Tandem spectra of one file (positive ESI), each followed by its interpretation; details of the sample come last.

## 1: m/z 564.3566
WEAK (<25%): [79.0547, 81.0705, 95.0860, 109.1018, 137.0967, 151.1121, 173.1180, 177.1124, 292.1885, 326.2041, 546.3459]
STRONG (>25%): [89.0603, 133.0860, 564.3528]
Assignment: Precursor loses H2O to 546.3459. Small ions: 173.1180 C9H17O3+, 137.0967 C9H13O+, 109.1018 C8H13+, 95.0860 C7H11+, 89.0603 C4H9O2+, 81.0705 C6H9+, 79.0547 C6H7+. Possible markers: 89.0603 (polyethylene glycol unit). No formula scored well. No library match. It comes off at 545 s.

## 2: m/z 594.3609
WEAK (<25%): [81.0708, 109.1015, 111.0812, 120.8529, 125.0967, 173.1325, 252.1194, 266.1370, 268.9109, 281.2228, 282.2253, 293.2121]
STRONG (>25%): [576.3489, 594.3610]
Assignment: Small ions: 173.1325 C13H17+, 125.0967 C8H13O+, 111.0812 C7H11O+, 109.1015 C8H13+, 81.0708 C6H9+. Tentative formulas, best first: C27H52N3O11+ (score 0.15, explains 72%). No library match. It comes off at 546 s.

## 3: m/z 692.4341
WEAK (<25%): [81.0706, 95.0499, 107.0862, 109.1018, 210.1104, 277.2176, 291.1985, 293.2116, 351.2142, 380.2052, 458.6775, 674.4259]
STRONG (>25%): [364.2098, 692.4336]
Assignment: Precursor loses H2O to 674.4259. Small ions: 109.1018 C8H13+, 107.0862 C8H11+, 95.0499 C6H7O+, 81.0706 C6H9+. Tentative formulas, best first: C33H62N3O12+ (score 0.09, explains 83%). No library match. It comes off at 547 s.

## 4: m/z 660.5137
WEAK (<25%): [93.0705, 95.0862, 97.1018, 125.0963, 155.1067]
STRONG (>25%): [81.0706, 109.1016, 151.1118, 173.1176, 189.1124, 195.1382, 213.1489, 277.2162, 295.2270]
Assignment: Small ions: 109.1016 C8H13+, 97.1018 C7H13+, 95.0862 C7H11+, 93.0705 C7H9+, 81.0706 C6H9+. No formula scored well. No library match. It comes off at 547 s.

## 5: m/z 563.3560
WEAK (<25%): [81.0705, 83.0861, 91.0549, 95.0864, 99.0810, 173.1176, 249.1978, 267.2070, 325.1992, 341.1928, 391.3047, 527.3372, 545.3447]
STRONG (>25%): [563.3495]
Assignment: Precursor loses 2 H2O to 527.3372. Small ions: 99.0810 C6H11O+, 95.0864 C7H11+, 91.0549 C7H7+, 83.0861 C6H11+, 81.0705 C6H9+. Tentative formulas, best first: C27H51N2O10+ (score 0.31, explains 90%). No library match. It comes off at 548 s.

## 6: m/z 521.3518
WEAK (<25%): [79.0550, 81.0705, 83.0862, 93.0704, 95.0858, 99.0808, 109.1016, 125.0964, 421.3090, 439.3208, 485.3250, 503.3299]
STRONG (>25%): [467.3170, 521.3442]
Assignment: Small ions: 109.1016 C8H13+, 99.0808 C6H11O+, 95.0858 C7H11+, 93.0704 C7H9+, 83.0862 C6H11+, 81.0705 C6H9+, 79.0550 C6H7+. No formula scored well. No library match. It comes off at 548 s.

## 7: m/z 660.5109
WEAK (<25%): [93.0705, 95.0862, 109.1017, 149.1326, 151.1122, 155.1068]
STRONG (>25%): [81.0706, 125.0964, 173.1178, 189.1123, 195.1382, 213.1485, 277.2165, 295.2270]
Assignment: Small ions: 149.1326 C11H17+, 109.1017 C8H13+, 95.0862 C7H11+, 93.0705 C7H9+, 81.0706 C6H9+. Tentative formulas, best first: C40H71NO4P+ (score 0.10, explains 100%). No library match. It comes off at 549 s.

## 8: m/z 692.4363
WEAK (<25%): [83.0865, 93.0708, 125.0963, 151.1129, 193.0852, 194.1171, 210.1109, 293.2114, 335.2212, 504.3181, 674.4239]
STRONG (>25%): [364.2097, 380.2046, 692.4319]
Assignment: Small ions: 151.1129 C10H15O+, 93.0708 C7H9+, 83.0865 C6H11+. No formula scored well. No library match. It comes off at 549 s.

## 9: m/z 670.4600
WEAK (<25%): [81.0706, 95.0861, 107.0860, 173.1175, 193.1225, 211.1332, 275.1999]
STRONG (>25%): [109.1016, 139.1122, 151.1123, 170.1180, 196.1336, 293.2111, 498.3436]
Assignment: Small ions: 151.1123 C10H15O+, 139.1122 C9H15O+, 109.1016 C8H13+, 107.0860 C8H11+, 95.0861 C7H11+, 81.0706 C6H9+. No formula scored well. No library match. It comes off at 549 s.

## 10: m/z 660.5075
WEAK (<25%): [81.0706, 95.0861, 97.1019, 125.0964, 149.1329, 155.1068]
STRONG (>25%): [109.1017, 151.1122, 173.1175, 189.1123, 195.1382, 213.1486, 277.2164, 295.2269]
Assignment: Small ions: 149.1329 C11H17+, 109.1017 C8H13+, 97.1019 C7H13+, 95.0861 C7H11+, 81.0706 C6H9+. Tentative formulas, best first: C36H70NO9+ (score 0.21, explains 100%). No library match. It comes off at 550 s.

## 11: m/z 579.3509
WEAK (<25%): [81.0708 [C6H9+], 93.0708 [C7H9+], 99.0812 [C6H11O+], 107.0861 [C8H11+], 195.1006 [C9H16NaO3+], 331.2250 [C19H32NaO3+], 335.2189 [C18H32NaO4+], 375.2169 [C20H32NaO5+], 485.3249 [C28H46NaO5+], 503.3355 [C28H48NaO6+], 517.3502 [C29H50NaO6+], 543.3381, 561.3398 [C30H50NaO8+]]
STRONG (>25%): [579.3528 [C30H52NaO9+ (precursor)]]
Assignment: Ion formula probably C30H52NaO9+. Confidence 0.75. It comes off at 551 s.

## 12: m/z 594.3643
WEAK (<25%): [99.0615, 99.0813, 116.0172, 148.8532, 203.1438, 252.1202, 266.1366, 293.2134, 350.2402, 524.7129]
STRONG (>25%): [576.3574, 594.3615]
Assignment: Precursor loses H2O to 576.3574. Small ions: 99.0813 C6H11O+. No formula scored well. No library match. It comes off at 551 s.

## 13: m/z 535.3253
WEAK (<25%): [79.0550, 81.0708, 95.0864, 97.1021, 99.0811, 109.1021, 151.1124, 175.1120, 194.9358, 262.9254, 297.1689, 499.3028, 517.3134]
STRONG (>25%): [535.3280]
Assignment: Ion formula probably C30H47O8+. A better scan would help confirm this. It comes off at 553 s.

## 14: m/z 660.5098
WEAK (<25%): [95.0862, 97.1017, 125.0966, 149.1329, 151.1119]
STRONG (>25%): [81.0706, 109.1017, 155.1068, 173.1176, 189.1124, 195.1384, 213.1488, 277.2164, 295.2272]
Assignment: Small ions: 149.1329 C11H17+, 125.0966 C8H13O+, 109.1017 C8H13+, 97.1017 C7H13+, 95.0862 C7H11+, 81.0706 C6H9+. No formula scored well. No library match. It comes off at 554 s.

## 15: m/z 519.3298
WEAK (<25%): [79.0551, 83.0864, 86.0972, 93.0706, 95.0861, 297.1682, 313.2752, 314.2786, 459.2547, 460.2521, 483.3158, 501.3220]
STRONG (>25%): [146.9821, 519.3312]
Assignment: Precursor loses H2O to 501.3220. Small ions: 95.0861 C7H11+, 93.0706 C7H9+, 86.0972 C5H12N+, 83.0864 C6H11+, 79.0551 C6H7+. Possible markers: 86.0972 (leucine or isoleucine immonium). No formula scored well. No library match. It comes off at 556 s.

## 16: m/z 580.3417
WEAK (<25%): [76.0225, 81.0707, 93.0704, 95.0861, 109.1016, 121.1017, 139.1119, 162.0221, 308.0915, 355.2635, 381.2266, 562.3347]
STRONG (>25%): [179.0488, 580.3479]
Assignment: Precursor loses H2O to 562.3347. Small ions: 121.1017 C9H13+, 109.1016 C8H13+, 95.0861 C7H11+, 93.0704 C7H9+, 81.0707 C6H9+. Tentative formulas, best first: C30H50N3O6S+ (score 0.48, explains 100%). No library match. It comes off at 557 s.

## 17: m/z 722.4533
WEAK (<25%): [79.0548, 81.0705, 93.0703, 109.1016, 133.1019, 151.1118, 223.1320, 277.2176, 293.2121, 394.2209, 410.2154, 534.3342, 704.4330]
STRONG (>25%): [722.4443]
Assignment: Small ions: 133.1019 C10H13+, 109.1016 C8H13+, 93.0703 C7H9+, 81.0705 C6H9+, 79.0548 C6H7+. No formula scored well. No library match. It comes off at 557 s.

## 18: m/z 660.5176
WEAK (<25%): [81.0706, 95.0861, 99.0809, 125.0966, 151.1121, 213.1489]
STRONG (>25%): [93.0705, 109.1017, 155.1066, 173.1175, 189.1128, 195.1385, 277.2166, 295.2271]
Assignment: Small ions: 125.0966 C8H13O+, 109.1017 C8H13+, 99.0809 C6H11O+, 95.0861 C7H11+, 93.0705 C7H9+, 81.0706 C6H9+. Tentative formulas, best first: C40H70NO6+ (score 0.27, explains 100%). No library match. It comes off at 557 s.

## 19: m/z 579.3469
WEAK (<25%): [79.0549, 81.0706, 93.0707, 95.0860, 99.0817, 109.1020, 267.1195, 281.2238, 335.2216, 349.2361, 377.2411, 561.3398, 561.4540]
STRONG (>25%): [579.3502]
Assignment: Precursor loses H2O to 561.3398. Small ions: 109.1020 C8H13+, 99.0817 C6H11O+, 95.0860 C7H11+, 93.0707 C7H9+, 81.0706 C6H9+, 79.0549 C6H7+. No formula scored well. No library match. It comes off at 559 s.

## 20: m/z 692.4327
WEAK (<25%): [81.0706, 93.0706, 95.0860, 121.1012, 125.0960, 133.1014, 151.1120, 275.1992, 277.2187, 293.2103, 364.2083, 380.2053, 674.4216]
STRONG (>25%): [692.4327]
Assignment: Precursor loses H2O to 674.4216. Small ions: 133.1014 C10H13+, 121.1012 C9H13+, 95.0860 C7H11+, 93.0706 C7H9+, 81.0706 C6H9+. No formula scored well. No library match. It comes off at 561 s.

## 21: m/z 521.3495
WEAK (<25%): [81.0705 [C6H9+], 89.0603, 95.0862 [C7H11+], 97.1019 [C7H13+], 99.0813 [C6H11O+], 107.0863 [C8H11+], 109.1013 [C8H13+], 133.1016 [C10H13+], 161.1319, 297.1671, 467.3109, 485.3257 [C30H45O5+], 503.3393 [C30H47O6+]]
STRONG (>25%): [521.3499 [C30H49O7+ (precursor)]]
Assignment: Ion formula probably C30H49O7+. Confidence 0.78. It comes off at 565 s.

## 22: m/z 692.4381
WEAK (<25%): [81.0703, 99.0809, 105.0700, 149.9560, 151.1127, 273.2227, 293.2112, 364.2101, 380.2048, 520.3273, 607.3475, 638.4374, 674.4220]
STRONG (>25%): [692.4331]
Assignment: Small ions: 151.1127 C10H15O+, 105.0700 C8H9+, 99.0809 C6H11O+, 81.0703 C6H9+. No formula scored well. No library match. It comes off at 565 s.

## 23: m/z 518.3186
WEAK (<25%): [81.0706, 86.0971 [C5H12N+], 95.0861, 146.9821 [C2H5NaO4P+], 313.2742 [C19H37O3+], 376.2449, 500.3044]
STRONG (>25%): [104.1075 [C5H14NO+], 459.2488 [C21H41NaO7P+], 518.3151]
Assignment: Likely the lipid LPC 16:0 (C24H50NO7P, [M+Na]+). Confidence 0.73. It comes off at 566 s.

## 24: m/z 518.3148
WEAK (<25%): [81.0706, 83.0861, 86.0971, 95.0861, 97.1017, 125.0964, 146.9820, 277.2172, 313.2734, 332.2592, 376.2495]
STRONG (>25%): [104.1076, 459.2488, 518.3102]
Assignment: Small ions: 104.1076 C5H14NO+, 95.0861 C7H11+, 86.0971 C5H12N+, 81.0706 C6H9+. Possible markers: 104.1076 (choline). No formula scored well. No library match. It comes off at 568 s.

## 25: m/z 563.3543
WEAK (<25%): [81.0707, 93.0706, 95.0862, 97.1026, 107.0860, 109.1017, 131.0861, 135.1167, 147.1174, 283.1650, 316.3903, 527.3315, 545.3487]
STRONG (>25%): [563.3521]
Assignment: Small ions: 147.1174 C11H15+, 135.1167 C10H15+, 131.0861 C10H11+, 109.1017 C8H13+, 107.0860 C8H11+, 95.0862 C7H11+, 93.0706 C7H9+, 81.0707 C6H9+. No formula scored well. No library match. It comes off at 569 s.

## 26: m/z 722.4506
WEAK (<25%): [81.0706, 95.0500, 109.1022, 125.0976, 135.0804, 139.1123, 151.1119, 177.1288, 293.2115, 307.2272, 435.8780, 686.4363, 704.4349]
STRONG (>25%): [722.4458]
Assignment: Small ions: 139.1123 C9H15O+, 109.1022 C8H13+, 95.0500 C6H7O+, 81.0706 C6H9+. No formula scored well. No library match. It comes off at 570 s.

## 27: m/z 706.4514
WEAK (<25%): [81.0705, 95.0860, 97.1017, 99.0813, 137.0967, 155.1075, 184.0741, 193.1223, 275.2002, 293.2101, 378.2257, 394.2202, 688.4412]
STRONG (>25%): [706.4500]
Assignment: Precursor loses H2O to 688.4412. Small ions: 155.1075 C9H15O2+, 137.0967 C9H13O+, 99.0813 C6H11O+, 97.1017 C7H13+, 95.0860 C7H11+, 81.0705 C6H9+. Tentative formulas, best first: C37H65NNaO10+ (score 0.26, explains 96%). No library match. It comes off at 570 s.

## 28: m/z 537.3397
WEAK (<25%): [81.0704 [C6H9+], 95.0861 [C7H11+], 99.0812 [C6H11O+], 107.0862 [C8H11+], 121.1014 [C9H13+], 133.1017 [C10H13+], 149.0968 [C10H13O+], 211.0946 [C9H16NaO4+], 225.1103 [C10H18NaO4+], 313.1620 [C14H26NaO6+], 335.2191 [C18H32NaO4+], 349.2353 [C19H34NaO4+], 519.3324 [C28H48NaO7+]]
STRONG (>25%): [537.3429 [C28H50NaO8+ (precursor)]]
Assignment: Ion formula probably C28H50NaO8+. Confidence 0.71. It comes off at 570 s.

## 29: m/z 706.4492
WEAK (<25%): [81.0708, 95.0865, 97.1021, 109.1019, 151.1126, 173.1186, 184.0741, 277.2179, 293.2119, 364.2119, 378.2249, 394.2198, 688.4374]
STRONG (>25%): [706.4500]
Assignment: Tentative formulas, best first: C46H60NO5+ (score 0.72, explains 92%). Under C46H60NO5+: fragment formulas: 688.4374 C46H58NO4+, 394.2198 C28H28NO+, 378.2249 C28H28N+, 364.2119 C20H30NO5+, 293.2119 C18H29O3+, 277.2179 C18H29O2+, 173.1186 C9H17O3+, 151.1126 C10H15O+, 109.1019 C8H13+, 97.1021 C7H13+, 95.0865 C7H11+, 81.0708 C6H9+. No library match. It comes off at 572 s.

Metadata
Organism: Mus musculus
MS platform: Q Exactive
Preparation in this study: Fecal samples extracted with methanol-water (4:1) with sulfadimethoxine internal standard; reverse-phase C18 LC-MS on Q Exactive, positive electrospray.
Health: healthy
Material: feces
Extract: methanol-water (4:1)
Method: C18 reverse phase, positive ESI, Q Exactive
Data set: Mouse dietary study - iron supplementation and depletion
Keywords: Dietary study, iron, metals
Accession: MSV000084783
